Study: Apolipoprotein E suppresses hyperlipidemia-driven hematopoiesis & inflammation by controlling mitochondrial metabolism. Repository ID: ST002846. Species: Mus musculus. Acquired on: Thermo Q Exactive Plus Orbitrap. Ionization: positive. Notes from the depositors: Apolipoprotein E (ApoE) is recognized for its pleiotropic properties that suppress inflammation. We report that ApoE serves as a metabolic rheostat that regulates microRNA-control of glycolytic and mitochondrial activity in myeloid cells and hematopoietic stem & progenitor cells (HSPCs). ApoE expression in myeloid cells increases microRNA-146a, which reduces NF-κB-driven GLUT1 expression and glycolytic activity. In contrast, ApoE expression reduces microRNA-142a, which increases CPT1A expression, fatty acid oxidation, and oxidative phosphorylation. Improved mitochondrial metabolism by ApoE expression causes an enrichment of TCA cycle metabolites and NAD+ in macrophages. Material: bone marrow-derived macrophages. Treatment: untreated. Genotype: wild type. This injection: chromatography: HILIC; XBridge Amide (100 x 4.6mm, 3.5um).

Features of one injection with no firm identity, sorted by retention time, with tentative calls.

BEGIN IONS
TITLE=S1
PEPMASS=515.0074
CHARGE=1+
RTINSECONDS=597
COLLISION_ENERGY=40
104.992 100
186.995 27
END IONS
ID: Probably not a sample metabolite as such: salt cluster ion, C12H18O12Na7+. Estimated probability 0.88.

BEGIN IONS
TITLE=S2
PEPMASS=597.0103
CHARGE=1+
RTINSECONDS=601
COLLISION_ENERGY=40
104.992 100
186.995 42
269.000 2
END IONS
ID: Probably not a sample metabolite as such: salt cluster ion, C14H21O14Na8+. Estimated probability 0.92.

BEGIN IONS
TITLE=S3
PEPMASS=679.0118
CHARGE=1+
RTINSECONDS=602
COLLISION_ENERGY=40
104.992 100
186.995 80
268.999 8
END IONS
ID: Probably not a sample metabolite as such: salt cluster ion, C16H24O16Na9+. Estimated probability 0.62.

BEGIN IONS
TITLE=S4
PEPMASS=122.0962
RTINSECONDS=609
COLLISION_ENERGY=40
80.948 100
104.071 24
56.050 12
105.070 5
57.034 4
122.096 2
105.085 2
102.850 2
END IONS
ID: Tentative composition C8H12N+. This spectrum alone may not be enough to confirm it. Some main peaks are unassigned, so the spectrum may be mixed. The spectrum may be mixed.

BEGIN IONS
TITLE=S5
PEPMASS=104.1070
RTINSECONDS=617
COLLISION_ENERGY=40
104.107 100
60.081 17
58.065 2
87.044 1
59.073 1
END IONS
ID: Tentatively Choline, C[N+](C)(C)CCO or a related isomer (C5H14NO, [M]+). Estimated probability 0.62.
Structure candidates for C5H14NO [M]+, most likely first: Choline, C[N+](C)(C)CCO, p=0.47; not listed, p=0.53
Assigned peaks: 58.065: C3H8N+ (loss of C2H6O); 60.081: C3H10N+ (loss of C2H4O); 104.107: C5H14NO+ (precursor)

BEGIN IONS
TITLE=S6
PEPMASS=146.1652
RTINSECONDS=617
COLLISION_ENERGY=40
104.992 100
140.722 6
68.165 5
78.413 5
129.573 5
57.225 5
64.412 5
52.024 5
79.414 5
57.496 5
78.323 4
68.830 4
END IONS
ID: Tentative composition C7H20N3+. This scan alone may not settle the call. Some main peaks are unassigned, so the spectrum may be mixed. The spectrum may be mixed.

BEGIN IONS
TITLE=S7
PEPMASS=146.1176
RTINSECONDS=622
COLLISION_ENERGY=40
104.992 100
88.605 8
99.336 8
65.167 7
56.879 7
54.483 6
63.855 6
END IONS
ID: Tentative composition C7H16NO2+. This scan alone may not settle the call. Some main peaks are unassigned, so the spectrum may be mixed. The spectrum may be mixed.

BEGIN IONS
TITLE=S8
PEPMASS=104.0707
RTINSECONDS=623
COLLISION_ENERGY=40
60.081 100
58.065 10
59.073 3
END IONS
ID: Ion C4H10NO2+, likely [M+H]+ of C4H9NO2; structure open. Estimated probability 0.74. The spectrum may be mixed.
Assigned peaks: 58.065: C3H8N+ (loss of CH2O2); 60.081: C3H10N+ (loss of CO2)

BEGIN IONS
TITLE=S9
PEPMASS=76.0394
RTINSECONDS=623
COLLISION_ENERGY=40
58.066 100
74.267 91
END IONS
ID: Ion formula C2H6NO2+; adduct and structure open. This scan alone may not settle the call. Some main peaks are unassigned, so the spectrum may be mixed. The spectrum may be mixed.

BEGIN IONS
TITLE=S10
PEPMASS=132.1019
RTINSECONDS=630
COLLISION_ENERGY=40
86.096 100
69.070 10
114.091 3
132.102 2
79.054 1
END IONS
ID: Tentatively Isoleucine, CCC(C)C(N)C(=O)O or a related isomer (C6H13NO2, [M+H]+). Likely class: Carboxylic acids and derivatives. Estimated probability 0.53.
Structure candidates for C6H13NO2 [M+H]+, most likely first: Isoleucine, CCC(C)C(N)C(=O)O, p=0.26; Leucine, CC(C)CC(N)C(=O)O, p=0.09; Norleucine, CCCCC(N)C(=O)O, p=0.03; not listed, p=0.62
Assigned peaks: 69.070: C5H9+ (loss of CH5NO2); 86.096: C5H12N+ (loss of CH2O2); 132.102: C6H14NO2+ (precursor)

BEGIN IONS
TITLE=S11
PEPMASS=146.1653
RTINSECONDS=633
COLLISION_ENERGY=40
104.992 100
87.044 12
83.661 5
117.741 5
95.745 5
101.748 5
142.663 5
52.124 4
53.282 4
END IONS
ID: Tentative composition C7H20N3+. This scan alone may not settle the call. Some main peaks are unassigned, so the spectrum may be mixed.

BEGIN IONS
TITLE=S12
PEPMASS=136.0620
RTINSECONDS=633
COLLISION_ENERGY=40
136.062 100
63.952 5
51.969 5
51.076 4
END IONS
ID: Tentative composition C5H6N5+.

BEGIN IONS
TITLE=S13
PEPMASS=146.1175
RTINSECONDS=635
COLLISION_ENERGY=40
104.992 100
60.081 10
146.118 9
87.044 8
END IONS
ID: Ion formula C7H16NO2+; adduct and structure open. Some main peaks are unassigned, so the spectrum may be mixed. The spectrum may be mixed.

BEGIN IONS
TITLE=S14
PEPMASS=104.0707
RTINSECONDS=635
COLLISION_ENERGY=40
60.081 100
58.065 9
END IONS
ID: Ion C4H10NO2+, likely [M+H]+ of C4H9NO2; structure open. Estimated probability 0.74. The spectrum may be mixed.
Assigned peaks: 58.065: C3H8N+ (loss of CH2O2); 60.081: C3H10N+ (loss of CO2)

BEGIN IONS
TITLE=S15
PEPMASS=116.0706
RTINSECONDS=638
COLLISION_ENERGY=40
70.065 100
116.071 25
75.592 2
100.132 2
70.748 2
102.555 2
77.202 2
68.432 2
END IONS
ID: Ion C5H10NO2+, likely [M+H]+ of C5H9NO2; structure open. Likely class: Carboxylic acids and derivatives. This scan alone may not settle the call. Estimated probability 0.76.
Structure candidates for C5H9NO2 [M+H]+, most likely first: Proline, O=C(O)C1CCCN1, p=0.32; Allylglycine, C=CCC(N)C(=O)O, p=0.04; not listed, p=0.64
Assigned peaks: 70.065: C4H8N+ (loss of CH2O2); 116.071: C5H10NO2+ (precursor)
